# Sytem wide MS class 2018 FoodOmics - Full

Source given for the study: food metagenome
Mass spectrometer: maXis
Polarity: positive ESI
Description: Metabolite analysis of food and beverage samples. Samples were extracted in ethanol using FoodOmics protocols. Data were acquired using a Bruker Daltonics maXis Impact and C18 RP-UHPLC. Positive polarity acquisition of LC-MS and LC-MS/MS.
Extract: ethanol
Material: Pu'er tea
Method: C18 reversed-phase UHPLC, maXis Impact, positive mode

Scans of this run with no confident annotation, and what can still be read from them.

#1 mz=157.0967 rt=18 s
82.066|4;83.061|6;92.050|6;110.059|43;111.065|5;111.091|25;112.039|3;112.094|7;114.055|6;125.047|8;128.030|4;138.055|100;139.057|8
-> Ion C7H13N2O2+, likely [M+H]+ of C7H12N2O2; structure open. Much of the strong signal is not assigned to this ion.

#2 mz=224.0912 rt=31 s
79.054|3;91.053|8 = C7H7+ loss of C4H7NO4;103.053|12 = C8H7+ loss of C3H7NO4;105.069|30 = C8H9+ loss of C3H5NO4;107.048|3;115.054|9 = C9H7+ loss of C2H7NO4;117.055|13 = C5H9O3+ loss of C6H5NO;119.073|7;120.080|3;130.064|18 = C9H8N+ loss of C2H6O4;131.071|3;132.080|100 = C9H10N+ loss of C2H4O4;133.084|7;178.085|19 = C10H12NO2+ loss of CH2O2
-> Tentatively 2-(carboxymethylamino)-3-phenylpropanoic acid, O=C(O)CNC(Cc1ccccc1)C(=O)O (C11H13NO4, [M+H]+). Class: Carboxylic acids and derivatives. (p = 0.61).
Possible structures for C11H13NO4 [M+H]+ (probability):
  2-(carboxymethylamino)-3-phenylpropanoic acid, O=C(O)CNC(Cc1ccccc1)C(=O)O, p=0.61
  something else, p=0.39

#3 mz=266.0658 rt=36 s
103.053|4;118.063|11;120.086|3;131.047|5;132.045|5 = C8H6NO+ loss of C4H6O5;146.059|23 = C9H8NO+ loss of C3H4O5;148.075|8 = C9H10NO+ loss of C3H2O5;158.058|3;164.034|14 = C8H6NO3+ loss of C4H6O3;174.054|67 = C10H8NO2+ loss of C2H4O4;175.058|6;176.034|8 = C9H6NO3+ loss of C3H6O3;176.070|13 = C10H10NO2+ loss of C2H2O4;190.050|6 = C10H8NO3+ loss of C2H4O3;192.067|21;202.049|100 = C11H8NO3+ loss of CH2O2 + H2O;203.051|10;204.054|4;220.060|47 = C11H10NO4+ loss of CH2O2;221.065|9;248.054|9 = C12H10NO5+ loss of H2O;266.068|4 = C12H12NO6+ (precursor)
-> Ion C12H12NO6+, likely [M+H]+ of C12H11NO6; structure open. (p = 0.79)

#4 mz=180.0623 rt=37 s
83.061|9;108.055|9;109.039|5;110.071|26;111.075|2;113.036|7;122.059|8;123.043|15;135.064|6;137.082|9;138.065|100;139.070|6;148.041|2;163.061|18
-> Small ions: 108.055 C5H6N3+.

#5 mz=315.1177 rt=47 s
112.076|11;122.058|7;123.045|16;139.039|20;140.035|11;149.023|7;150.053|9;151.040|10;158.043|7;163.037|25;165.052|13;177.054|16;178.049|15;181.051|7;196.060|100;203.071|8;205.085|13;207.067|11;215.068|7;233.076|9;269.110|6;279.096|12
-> Losses from the precursor: 2 H2O to 279.096. Small ions: 112.076 C6H10NO+.

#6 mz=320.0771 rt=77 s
136.039|12 = C7H6NO2+ loss of C8H8O5;139.037|40;140.041|6;163.040|7;186.056|6 = C11H8NO2+ loss of C4H6O5;214.050|10 = C12H8NO3+ loss of C3H6O4;215.059|13;228.064|100 = C13H10NO3+ loss of C2H4O4;229.042|5;229.070|17;247.060|8 = C13H11O5+ loss of C2H3NO2;256.056|16 = C11H12O7+•;274.068|12;292.080|13 = C14H14NO6+ loss of CO;320.076|14 = C15H14NO7+ (precursor)
-> Ion formula probably C15H14NO7+. (p = 0.85)

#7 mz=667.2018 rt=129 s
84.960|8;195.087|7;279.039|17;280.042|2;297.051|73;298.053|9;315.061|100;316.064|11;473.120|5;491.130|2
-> Candidate ion formulas, none certain: C32H37ClN2NaO10+ (91% of fragment height).

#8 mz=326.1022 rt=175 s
146.059|5 = C9H8NO+ loss of C9H8O4;162.053|4;174.055|100 = C10H8NO2+ loss of C8H8O3;175.060|16;204.065|6 = C11H10NO3+ loss of C7H6O2;326.101|11 = C18H16NO5+ (precursor)
-> Ion C18H16NO5+, likely [M+H]+ of C18H15NO5; structure open. (p = 0.81)
